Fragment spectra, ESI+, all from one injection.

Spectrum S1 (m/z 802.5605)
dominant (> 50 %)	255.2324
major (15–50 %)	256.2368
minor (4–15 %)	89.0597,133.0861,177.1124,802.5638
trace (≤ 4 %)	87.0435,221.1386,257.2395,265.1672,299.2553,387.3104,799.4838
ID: By mass alone: 89.0597 C4H9O2+. Elutes at 6.8 min.

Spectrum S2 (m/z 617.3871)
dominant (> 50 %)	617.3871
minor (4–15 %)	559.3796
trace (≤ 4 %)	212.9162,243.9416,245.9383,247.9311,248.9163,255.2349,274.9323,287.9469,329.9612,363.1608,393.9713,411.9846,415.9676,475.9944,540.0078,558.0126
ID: Best ion formula, uncertain: C30H58NaO11+. A better scan would help confirm this. Elutes at 6.8 min.

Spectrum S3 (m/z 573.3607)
dominant (> 50 %)	573.3614 [C28H54NaO10+ precursor]
minor (4–15 %)	515.3564
trace (≤ 4 %)	133.0891,166.0956,255.2315 [C16H31O2+],256.2352,257.2388,287.1513,319.1374,345.1541,363.1648 [C16H27O9+],364.1563,516.3594
ID: Ion C28H54NaO10+, likely [M+Na]+ of C28H54O10; structure open. A better scan would help confirm this. Confidence 0.92. Elutes at 6.9 min.
Structure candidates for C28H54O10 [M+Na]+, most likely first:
  CCCCCCCCCCCCCC(=O)OCCOCCOCCOCCOCCOCCOCC(=O)O (in silico) (0.19)
  none of these (0.81)

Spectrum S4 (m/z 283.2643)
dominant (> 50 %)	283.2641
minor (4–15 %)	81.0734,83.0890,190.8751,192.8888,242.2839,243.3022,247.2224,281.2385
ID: Best ion formula, uncertain: C18H35O2+. A better scan would help confirm this. Elutes at 7.3 min.

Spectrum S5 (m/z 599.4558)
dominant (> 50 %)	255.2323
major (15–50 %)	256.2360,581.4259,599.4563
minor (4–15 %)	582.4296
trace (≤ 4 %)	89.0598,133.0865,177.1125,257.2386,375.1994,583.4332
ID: Best ion formula, uncertain: C31H65O10+. What was isolated is the M+2 isotope of that ion. Confidence 0.51. Elutes at 6.8 min.

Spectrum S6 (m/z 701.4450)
dominant (> 50 %)	701.4462 [C35H66NaO12+ precursor]
major (15–50 %)	199.1345,547.3068,563.3025
minor (4–15 %)	131.0856 [C10H11+],133.0868,215.1278 [C11H19O4+],227.2010 [C14H27O2+],447.2177 [C19H36NaO10+],548.3142
trace (≤ 4 %)	127.0751 [C7H11O2+],187.1515,221.1358,225.1567,329.1576,508.3091,564.2990,699.4131
ID: Best ion formula, uncertain: C35H66NaO12+. Another ion of the same compound would help confirm this. Confidence 0.62. Elutes at 7.0 min.

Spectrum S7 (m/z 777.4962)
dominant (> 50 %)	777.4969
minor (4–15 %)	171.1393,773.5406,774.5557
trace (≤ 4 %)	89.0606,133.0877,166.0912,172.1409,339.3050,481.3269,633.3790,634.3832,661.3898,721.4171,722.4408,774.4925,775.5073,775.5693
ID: Best ion formula, uncertain: C38H74NaO14+. A better scan would help confirm this. Elutes at 7.0 min.

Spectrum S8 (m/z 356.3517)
dominant (> 50 %)	338.3402 [C22H44NO+ (H2O lost)]
major (15–50 %)	97.1009 [C7H13+],321.3163 [C22H41O+ (H2O + NH3 lost)],331.3008,339.3427
minor (4–15 %)	83.0841,95.0841,111.0787,128.1045,163.1505,219.1507,226.2106,251.2378,291.1647,303.3044 [C22H39+ (2 H2O + NH3 lost)],322.3333,332.3047,354.3209
ID: Ion C22H46NO2+, likely [M+H]+ of C22H45NO2; structure open. Confidence 0.71. Elutes at 7.1 min.

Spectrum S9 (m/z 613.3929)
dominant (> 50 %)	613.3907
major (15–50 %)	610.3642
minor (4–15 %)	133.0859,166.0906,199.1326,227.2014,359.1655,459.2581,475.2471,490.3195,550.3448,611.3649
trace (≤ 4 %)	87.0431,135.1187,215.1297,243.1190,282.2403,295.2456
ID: By mass alone: 87.0431 C4H7O2+. Elutes at 7.0 min.

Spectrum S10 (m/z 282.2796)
dominant (> 50 %)	282.2797 [C18H36NO+ precursor]
minor (4–15 %)	83.0846 [C6H11+],125.0956 [C8H13O+],135.1163 [C10H15+],142.1234 [C8H16NO+],149.1306,247.2420 [C18H31+ (H2O + NH3 lost)],265.2529 [C18H33O+ (NH3 lost)],266.2587
trace (≤ 4 %)	97.1022,100.0743,109.1010 [C8H13+],114.0903 [C6H12NO+],123.1175 [C9H15+],125.1320 [C9H17+],128.1063 [C7H14NO+],156.1382 [C9H18NO+],184.1712
ID: Likely the lipid FA 18:1 amide (C18H35NO, [M+H]+). Confidence 0.77. Elutes at 7.1 min.

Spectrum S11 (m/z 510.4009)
dominant (> 50 %)	255.2326 [C16H31O2+]
major (15–50 %)	256.2357,493.3726 [C26H53O8+ (NH3 lost)]
minor (4–15 %)	494.3775,510.4009 [C26H56NO8+ precursor]
trace (≤ 4 %)	89.0605,133.0861,177.1129,257.2388,495.3834
ID: [M+NH4]+ of C26H52O8; a weak lead is CCCCCCCCCCCCCC(=O)OCCOCCOCCOCCOCCOCCO or something close to it. Class: Fatty Acyls. Confidence 0.60. Elutes at 6.9 min.
Structure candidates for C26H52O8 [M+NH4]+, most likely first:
  CCCCCCCCCCCCCC(=O)OCCOCCOCCOCCOCCOCCO (0.60)
  none of these (0.40)

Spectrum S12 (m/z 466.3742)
dominant (> 50 %)	255.2328 [C16H31O2+]
major (15–50 %)	256.2363
minor (4–15 %)	449.3482 [C24H49O7+ (NH3 lost)],450.3535
trace (≤ 4 %)	133.0854,227.2020,257.2366,466.3744 [C24H52NO7+ precursor]
ID: [M+NH4]+ of C24H48O7; a weak lead is CCCCCCCCCCCCCC(=O)OCCOCCOCCOCCOCCO or something close to it. Class: Fatty Acyls. Confidence 0.67. Elutes at 6.9 min.
Structure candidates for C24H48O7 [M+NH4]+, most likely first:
  CCCCCCCCCCCCCC(=O)OCCOCCOCCOCCOCCO (0.67)
  none of these (0.33)

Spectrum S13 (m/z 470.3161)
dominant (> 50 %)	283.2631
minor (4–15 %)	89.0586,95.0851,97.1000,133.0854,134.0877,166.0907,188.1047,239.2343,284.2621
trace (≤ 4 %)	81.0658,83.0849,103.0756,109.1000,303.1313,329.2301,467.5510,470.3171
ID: By mass alone: 97.1000 C7H13+, 95.0851 C7H11+. Elutes at 7.3 min.

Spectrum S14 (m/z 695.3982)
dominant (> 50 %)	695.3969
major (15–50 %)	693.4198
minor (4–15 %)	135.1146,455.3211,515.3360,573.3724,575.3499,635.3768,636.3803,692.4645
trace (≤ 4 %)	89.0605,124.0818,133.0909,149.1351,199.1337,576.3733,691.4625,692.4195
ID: Best ion formula, uncertain: C35H60NaO12+. Elutes at 7.0 min.

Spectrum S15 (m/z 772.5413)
dominant (> 50 %)	171.1384 [C10H19O2+ from *CCOC(=O)CCCCCCC]
major (15–50 %)	772.5416 [C38H78NO14+ precursor]
minor (4–15 %)	172.1425
trace (≤ 4 %)	117.0948,133.0835,171.0234,175.1468,199.1714,215.1640,216.1800,221.1379,227.2003,253.1916,633.3860,634.3948,732.7612,769.5057,770.4755
ID: [M+NH4]+ of C38H74O14, probably CCCCCCCC(=O)OCCOCCOCCOCCOCCOCCOCCOCCOCCOCCOCCOC(=O)CCCCCCC. Class: Glycerolipids. Confidence 0.72. Elutes at 7.0 min.
Structure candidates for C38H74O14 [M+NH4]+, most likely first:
  CCCCCCCC(=O)OCCOCCOCCOCCOCCOCCOCCOCCOCCOCCOCCOC(=O)CCCCCCC (0.72)
  CCCCCCCC(=O)OCCOCCOCCOCCOCCOCCOCCOCCOCCOCCOCCOC(=O)C(CC)CCCC (0.06)
  CCCCC(CC)C(=O)OCCOCCOCCOCCOCCOCCOCCOCCOCCOCCOCCOC(=O)C(CC)CCCC (0.04)
  none of these (0.18)

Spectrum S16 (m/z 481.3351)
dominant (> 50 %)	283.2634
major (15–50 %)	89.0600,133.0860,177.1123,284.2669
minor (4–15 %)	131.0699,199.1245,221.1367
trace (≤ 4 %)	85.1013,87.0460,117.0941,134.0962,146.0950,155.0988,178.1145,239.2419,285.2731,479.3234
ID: By mass alone: 89.0600 C4H9O2+. Elutes at 7.3 min.

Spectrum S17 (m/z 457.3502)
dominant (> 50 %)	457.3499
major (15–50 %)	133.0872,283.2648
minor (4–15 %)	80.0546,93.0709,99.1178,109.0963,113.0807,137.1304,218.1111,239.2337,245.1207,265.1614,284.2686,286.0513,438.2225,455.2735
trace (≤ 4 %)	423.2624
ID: Best ion formula, uncertain: C26H49O6+. A better scan would help confirm this. Elutes at 7.3 min.

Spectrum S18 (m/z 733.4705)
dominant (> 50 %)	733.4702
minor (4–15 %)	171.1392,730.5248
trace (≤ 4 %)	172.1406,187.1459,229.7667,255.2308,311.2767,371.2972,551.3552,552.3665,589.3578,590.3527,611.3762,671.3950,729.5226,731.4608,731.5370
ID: Ion C36H70NaO13+, likely [M+Na]+ of C36H70O13; structure open. Elutes at 7.0 min.

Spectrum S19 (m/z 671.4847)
dominant (> 50 %)	255.2324 [C16H31O2+]
major (15–50 %)	256.2363
minor (4–15 %)	89.0598,133.0862,669.4794
trace (≤ 4 %)	177.1117,221.1402,257.2383,299.2595,387.3107,671.4849
ID: Best ion formula, uncertain: C36H72KO8+. Confidence 0.70. Elutes at 6.8 min.
Structure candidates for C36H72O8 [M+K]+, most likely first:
  CCCCCCCCCCCCCC(=O)OCCOCCOCCOCCOCCOCCOCCCCCCCCCC (in silico) (0.17)
  none of these (0.83)

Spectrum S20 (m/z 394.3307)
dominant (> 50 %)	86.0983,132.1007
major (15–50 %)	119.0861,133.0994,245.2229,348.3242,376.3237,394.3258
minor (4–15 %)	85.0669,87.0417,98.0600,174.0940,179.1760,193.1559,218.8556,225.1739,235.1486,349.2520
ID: The ion is C24H44NO3+. A better scan would help confirm this. Elutes at 7.2 min.

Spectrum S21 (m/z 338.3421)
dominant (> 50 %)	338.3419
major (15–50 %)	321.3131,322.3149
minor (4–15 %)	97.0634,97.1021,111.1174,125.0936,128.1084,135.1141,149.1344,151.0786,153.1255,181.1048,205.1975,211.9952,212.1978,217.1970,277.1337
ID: Likely the lipid FA 22:1 amide (C22H43NO, [M+H]+). Elutes at 7.0 min.

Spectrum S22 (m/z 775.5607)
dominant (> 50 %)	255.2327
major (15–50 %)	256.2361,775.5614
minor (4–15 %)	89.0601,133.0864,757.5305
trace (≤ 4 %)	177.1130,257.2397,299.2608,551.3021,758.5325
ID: Best ion formula, uncertain: C39H81O14+. What was isolated is the M+2 isotope of that ion. Confidence 0.69. Elutes at 6.8 min.

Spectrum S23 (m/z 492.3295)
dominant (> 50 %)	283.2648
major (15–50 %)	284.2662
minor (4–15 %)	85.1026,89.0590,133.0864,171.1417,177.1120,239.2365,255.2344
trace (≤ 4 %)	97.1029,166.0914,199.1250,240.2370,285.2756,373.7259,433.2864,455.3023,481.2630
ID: Best ion formula, uncertain: C28H46NO6+. A better scan would help confirm this. Elutes at 7.3 min.

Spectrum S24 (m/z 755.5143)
dominant (> 50 %)	171.1384 [C10H19O2+]
major (15–50 %)	753.4064
minor (4–15 %)	172.1425,303.2157 [C16H31O5+],633.3679,693.3831,752.4230
trace (≤ 4 %)	89.0594,133.0883,161.1306,199.1699,221.1430,255.2299,453.2970,634.3700,694.3796,752.1124,752.9744
ID: [M+H]+ of C38H74O14; a weak lead is CCCCCCCC(=O)OCCOCCOCCOCCOCCOCCOCCOCCOCCOCCOCCOC(=O)CCCCCCC or something close to it. Confidence 0.50. Elutes at 7.0 min.
Structure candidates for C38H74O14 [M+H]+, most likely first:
  CCCCC(CC)C(=O)OCCOCCOCCOCCOCCOCCOCCOCCOCCOCCOCCOC(=O)C(CC)CCCC (0.26)
  CCCCCCCC(=O)OCCOCCOCCOCCOCCOCCOCCOCCOCCOCCOCCOC(=O)CCCCCCC (0.26)
  CCCCCCCC(=O)OCCOCCOCCOCCOCCOCCOCCOCCOCCOCCOCCOC(=O)C(CC)CCCC (0.06)
  CC(C)CCCCC(=O)OCCOCCOCCOCCOCCOCCOCCOCCOCCOCCOCCOC(=O)CCCCC(C)C (0.04)
  none of these (0.38)

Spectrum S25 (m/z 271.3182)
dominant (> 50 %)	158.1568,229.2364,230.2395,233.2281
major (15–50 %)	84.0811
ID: Best ion formula, uncertain: C18H40N+. What was isolated is the M+1 isotope of that ion. Elutes at 7.2 min.

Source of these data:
Species: Homo sapiens
Acquired on: maXis impact HD
Preparation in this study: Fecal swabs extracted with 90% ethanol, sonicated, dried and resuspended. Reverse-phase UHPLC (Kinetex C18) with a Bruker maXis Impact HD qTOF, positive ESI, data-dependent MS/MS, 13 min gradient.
Extract: 90% ethanol-water
Method: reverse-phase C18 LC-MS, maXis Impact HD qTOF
Material: stool (fecal swab)
Title: American Gut Phase 1 - Metabolomics
Tags: human, stool, fecal, metabolome
